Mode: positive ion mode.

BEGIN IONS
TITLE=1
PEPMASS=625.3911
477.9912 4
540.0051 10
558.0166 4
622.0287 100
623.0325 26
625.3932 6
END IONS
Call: Tentative composition C32H58NaO10+. This ion alone may not settle the call. Much of the strong signal is not assigned to this ion. Observed at 520 s.

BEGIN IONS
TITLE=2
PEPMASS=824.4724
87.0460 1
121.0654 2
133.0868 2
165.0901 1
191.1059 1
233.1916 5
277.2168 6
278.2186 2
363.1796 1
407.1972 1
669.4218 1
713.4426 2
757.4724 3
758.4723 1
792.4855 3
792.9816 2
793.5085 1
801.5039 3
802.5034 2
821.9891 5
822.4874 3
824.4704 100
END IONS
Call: Fragments with one fitting formula: 121.0654 C8H9O+. No formula scored well. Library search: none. Observed at 526 s.

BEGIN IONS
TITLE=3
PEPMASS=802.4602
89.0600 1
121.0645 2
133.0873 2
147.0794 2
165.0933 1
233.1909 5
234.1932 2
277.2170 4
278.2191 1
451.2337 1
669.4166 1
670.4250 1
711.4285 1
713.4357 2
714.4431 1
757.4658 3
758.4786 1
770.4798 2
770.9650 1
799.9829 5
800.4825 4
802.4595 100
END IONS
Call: Fragments with one fitting formula: 89.0600 C4H9O2+. Commonly read as 89.0600 (polyethylene glycol unit), though other structures fit. No formula scored well. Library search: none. Observed at 527 s.

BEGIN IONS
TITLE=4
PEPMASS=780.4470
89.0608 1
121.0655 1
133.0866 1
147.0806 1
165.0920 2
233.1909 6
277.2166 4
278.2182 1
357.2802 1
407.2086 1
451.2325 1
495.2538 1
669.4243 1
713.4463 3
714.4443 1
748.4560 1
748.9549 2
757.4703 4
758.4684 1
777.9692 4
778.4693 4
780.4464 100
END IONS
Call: Fragments with one fitting formula: 121.0655 C8H9O+, 89.0608 C4H9O2+. Commonly read as 89.0608 (polyethylene glycol unit), though other structures fit. No formula scored well. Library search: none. Observed at 528 s.

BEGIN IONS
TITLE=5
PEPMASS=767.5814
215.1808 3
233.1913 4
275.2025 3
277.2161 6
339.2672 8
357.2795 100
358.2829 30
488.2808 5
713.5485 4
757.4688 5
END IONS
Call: Tentatively CC(CCC(=O)OC1CCC2(C)C(CCC3C2CC(O)C2(C)C(C(C)CCC(=O)O)CCC32)C1)C1CCC2C3CCC4CC(O)CCC4(C)C3CC(O)C12C or a related isomer (C48H78O7, [M+H]+). Class: Steroids and steroid derivatives. Confidence 0.52. Observed at 529 s.
Ranked candidates for C48H78O7 [M+H]+: 12% CC(CCC(=O)OC1CCC2(C)C(C1)CC(O)C1C2CCC2(C)C(C(C)CCC(=O)O)CCC12)C1CCC2C3C(O)CC4CC(O)CCC4(C)C3CCC12C | 8% CC(CCC(=O)OC1CCC2(C)C(CCC3C2CC(O)C2(C)C(C(C)CCC(=O)O)CCC32)C1)C1CCC2C3CCC4CC(O)CCC4(C)C3CC(O)C12C | 3% CC(CCC(=O)O)C1CCC2C3C(O)CC4CC(OC(=O)CCC(C)C5CCC6C7CCC8CC(O)CCC8(C)C7CC(O)C56C)CCC4(C)C3CCC12C | 3% CC(CCC(=O)OC1CCC2(C)C(C1)CC(O)C1C2CCC2(C)C(C(C)CCC(=O)O)CCC12)C1CCC2C3CC(O)C4CC(O)CCC4(C)C3CCC12C | 3% CC(CCC(=O)OC1CC2CC(O)CCC2(C)C2CCC3(C)C(C(C)CCC(=O)O)CCC3C12)C1CCC2C3C(O)CC4CC(O)CCC4(C)C3CCC12C | 71% none of these
Peak assignments: 233.1913 = C16H25O+ | 357.2795 = C24H37O2+

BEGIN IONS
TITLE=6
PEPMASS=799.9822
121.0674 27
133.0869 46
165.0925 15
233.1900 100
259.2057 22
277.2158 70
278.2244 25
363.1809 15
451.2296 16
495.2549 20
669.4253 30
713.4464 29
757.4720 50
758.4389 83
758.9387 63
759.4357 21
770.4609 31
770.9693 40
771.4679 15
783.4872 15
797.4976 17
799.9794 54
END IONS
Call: Fragments with one fitting formula: 165.0925 C10H13O2+. No formula scored well. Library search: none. Observed at 529 s.

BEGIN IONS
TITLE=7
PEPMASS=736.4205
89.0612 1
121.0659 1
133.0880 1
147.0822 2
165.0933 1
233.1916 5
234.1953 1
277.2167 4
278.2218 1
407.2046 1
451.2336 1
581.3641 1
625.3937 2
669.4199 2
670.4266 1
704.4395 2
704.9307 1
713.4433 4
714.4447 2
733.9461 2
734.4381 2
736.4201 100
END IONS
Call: Fragments with one fitting formula: 121.0659 C8H9O+. No formula scored well. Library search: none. Observed at 531 s.

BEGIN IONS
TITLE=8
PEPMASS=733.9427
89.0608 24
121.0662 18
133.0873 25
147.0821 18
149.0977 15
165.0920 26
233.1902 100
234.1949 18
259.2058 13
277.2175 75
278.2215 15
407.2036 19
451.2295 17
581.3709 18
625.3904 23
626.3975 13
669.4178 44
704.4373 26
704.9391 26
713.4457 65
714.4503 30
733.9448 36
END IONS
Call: Fragments with one fitting formula: 121.0662 C8H9O+, 89.0608 C4H9O2+. Commonly read as 89.0608 (polyethylene glycol unit), though other structures fit. No formula scored well. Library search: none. Observed at 532 s.

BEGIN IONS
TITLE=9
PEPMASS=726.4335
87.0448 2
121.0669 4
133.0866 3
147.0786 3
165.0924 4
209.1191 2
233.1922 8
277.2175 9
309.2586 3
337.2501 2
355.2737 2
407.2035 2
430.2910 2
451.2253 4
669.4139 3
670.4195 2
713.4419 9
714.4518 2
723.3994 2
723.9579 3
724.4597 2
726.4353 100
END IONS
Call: Fragments with one fitting formula: 165.0924 C10H13O2+, 87.0448 C4H7O2+. No formula scored well. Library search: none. Observed at 532 s.

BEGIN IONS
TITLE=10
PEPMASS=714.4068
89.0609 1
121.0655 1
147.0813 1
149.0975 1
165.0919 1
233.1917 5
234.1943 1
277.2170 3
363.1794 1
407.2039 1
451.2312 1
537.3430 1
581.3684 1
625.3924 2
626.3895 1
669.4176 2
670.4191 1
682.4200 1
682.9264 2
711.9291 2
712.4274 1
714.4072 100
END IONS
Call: Neutral losses: CO2 to 670.4191. Fragments with one fitting formula: 149.0975 C10H13O+, 121.0655 C8H9O+, 89.0609 C4H9O2+. Commonly read as 89.0609 (polyethylene glycol unit), though other structures fit. No formula scored well. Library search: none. Observed at 533 s.

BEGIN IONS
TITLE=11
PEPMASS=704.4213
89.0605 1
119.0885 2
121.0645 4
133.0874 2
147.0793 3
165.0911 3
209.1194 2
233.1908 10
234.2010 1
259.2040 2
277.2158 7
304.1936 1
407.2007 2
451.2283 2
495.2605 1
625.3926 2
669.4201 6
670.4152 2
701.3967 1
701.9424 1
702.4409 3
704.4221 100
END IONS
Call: Fragments with one fitting formula: 89.0605 C4H9O2+. No formula scored well. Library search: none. Observed at 534 s.

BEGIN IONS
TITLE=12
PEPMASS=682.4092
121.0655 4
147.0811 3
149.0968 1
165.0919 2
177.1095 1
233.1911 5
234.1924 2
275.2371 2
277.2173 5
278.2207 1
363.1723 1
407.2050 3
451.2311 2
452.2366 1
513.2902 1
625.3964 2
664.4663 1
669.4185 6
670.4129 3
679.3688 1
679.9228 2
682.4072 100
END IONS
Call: Fragments with one fitting formula: 149.0968 C10H13O+, 121.0655 C8H9O+. No formula scored well. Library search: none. Observed at 535 s.

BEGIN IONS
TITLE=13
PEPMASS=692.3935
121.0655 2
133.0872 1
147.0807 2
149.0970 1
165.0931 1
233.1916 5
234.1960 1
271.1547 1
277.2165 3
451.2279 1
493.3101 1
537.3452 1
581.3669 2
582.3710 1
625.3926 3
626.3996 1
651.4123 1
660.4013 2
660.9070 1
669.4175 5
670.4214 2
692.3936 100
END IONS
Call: Fragments with one fitting formula: 149.0970 C10H13O+, 121.0655 C8H9O+. No formula scored well. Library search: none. Observed at 536 s.

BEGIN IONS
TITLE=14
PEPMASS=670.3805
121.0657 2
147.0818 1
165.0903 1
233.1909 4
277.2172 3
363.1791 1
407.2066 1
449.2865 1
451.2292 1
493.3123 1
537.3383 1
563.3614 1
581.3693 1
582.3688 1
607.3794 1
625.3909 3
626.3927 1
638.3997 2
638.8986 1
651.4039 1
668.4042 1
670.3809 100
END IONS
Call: Fragments with one fitting formula: 121.0657 C8H9O+. No formula scored well. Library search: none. Observed at 536 s.

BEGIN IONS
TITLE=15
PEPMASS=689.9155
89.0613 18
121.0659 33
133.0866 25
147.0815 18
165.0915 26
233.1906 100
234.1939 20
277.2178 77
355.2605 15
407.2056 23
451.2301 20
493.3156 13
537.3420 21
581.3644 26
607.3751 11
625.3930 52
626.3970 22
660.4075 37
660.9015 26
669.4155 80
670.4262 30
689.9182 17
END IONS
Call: Fragments with one fitting formula: 121.0659 C8H9O+. No formula scored well. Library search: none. Observed at 537 s.

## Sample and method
Organism: Homo sapiens
Acquired on: maXis
Preparation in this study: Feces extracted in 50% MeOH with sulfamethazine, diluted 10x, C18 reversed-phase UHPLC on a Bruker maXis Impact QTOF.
Run details: clinical group: HIV infection with opioid and methamphetamine addiction; extract: 50% methanol; treatment: with buffer; method: C18 RP-UHPLC, Bruker maXis Impact; material: feces
Title: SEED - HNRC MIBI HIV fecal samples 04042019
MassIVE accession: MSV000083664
